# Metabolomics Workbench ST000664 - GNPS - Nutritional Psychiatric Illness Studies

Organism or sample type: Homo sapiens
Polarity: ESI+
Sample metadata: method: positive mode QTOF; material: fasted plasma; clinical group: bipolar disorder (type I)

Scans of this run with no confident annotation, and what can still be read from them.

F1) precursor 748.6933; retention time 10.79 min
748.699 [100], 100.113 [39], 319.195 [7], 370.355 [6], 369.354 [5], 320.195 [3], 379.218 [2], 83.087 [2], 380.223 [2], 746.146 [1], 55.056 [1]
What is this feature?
Best ion formula, uncertain: C51H90NO2+.
Peak assignments: 83.087 C6H11+; 369.354 C27H45+; 748.699 precursor

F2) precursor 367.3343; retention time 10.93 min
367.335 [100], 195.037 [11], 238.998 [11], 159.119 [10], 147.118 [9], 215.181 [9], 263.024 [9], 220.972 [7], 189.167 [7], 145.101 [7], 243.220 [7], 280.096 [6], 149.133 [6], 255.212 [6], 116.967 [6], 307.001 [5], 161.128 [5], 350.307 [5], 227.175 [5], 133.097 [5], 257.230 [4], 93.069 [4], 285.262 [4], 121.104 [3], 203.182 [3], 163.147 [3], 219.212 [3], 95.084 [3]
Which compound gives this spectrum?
Best ion formula, uncertain: C27H43+.

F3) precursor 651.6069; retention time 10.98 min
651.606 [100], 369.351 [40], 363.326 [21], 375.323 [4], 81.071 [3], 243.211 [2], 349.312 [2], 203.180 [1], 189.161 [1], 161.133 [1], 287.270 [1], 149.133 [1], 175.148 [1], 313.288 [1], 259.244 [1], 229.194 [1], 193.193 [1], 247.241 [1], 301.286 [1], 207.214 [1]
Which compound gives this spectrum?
Tentatively the lipid CE 18:1 (C45H78O2, [M+H]+).
Peak assignments: 81.071 C6H9+; 243.211 C18H27+; 349.312 C23H41O2+; 363.326 C24H43O2+; 369.351 C27H45+; 651.606 precursor
